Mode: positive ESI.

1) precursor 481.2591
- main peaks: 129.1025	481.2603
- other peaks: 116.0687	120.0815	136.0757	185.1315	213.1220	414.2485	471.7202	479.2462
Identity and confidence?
Unassigned. Observed at 3.3 min.

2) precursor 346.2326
- main peaks: 187.1437 [C9H19N2O2+]	215.1393 [C10H19N2O3+]
- other peaks: 134.9367	142.1203	169.1410	188.1419	245.1810	290.9060	318.8752	346.2327 [C16H32N3O5+ (precursor)]
Identity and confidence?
Ion C16H32N3O5+, likely [M+H]+ of C16H31N3O5; structure open. This scan alone may not settle the call. Observed at 3.3 min.
Possible structures for C16H31N3O5 [M+H]+ (probability): Thr-Ile-Ile, CCC(C)C(NC(=O)C(NC(=O)C(N)C(C)O)C(C)CC)C(=O)O, p=0.15; Thr-Leu-Ile, CCC(C)C(NC(=O)C(CC(C)C)NC(=O)C(N)C(C)O)C(=O)O, p=0.09; Thr-Leu-Leu, CC(C)CC(NC(=O)C(CC(C)C)NC(=O)C(N)C(C)O)C(=O)O, p=0.05; Thr-Ile-Leu, CCC(C)C(NC(=O)C(N)C(C)O)C(=O)NC(CC(C)C)C(=O)O, p=0.05; other, p=0.66

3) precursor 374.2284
- main peaks: 120.0812 [C8H10N+]	129.0659 [C5H9N2O2+]	132.1026 [C6H14NO2+]	170.1170 [C9H16NO2+]	197.1295 [C10H17N2O2+]	215.1387 [C10H19N2O3+]	243.1338 [C11H19N2O4+]	318.8640	336.8758	354.8834
Best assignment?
Ion formula probably C17H32N3O6+. Observed at 3.4 min.
Possible structures for C17H31N3O6 [M+H]+ (probability): Glu-Ile-Leu, CCC(C)C(NC(=O)C(N)CCC(=O)O)C(=O)NC(CC(C)C)C(=O)O, p=0.10; Glu-Leu-Ile, CCC(C)C(NC(=O)C(CC(C)C)NC(=O)C(N)CCC(=O)O)C(=O)O, p=0.06; Leu-Glu-Leu, CC(C)CC(N)C(=O)NC(CCC(=O)O)C(=O)NC(CC(C)C)C(=O)O, p=0.05; Glu-Leu-Leu, CC(C)CC(NC(=O)C(CC(C)C)NC(=O)C(N)CCC(=O)O)C(=O)O, p=0.05; other, p=0.74

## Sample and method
Instrument: maXis
Method: C18 reversed-phase UPLC, maXis Q-TOF, positive ESI
Clinical group: chronic periodontitis
Time: day 14 (visit 2)
Data set: Periodontitis
Repository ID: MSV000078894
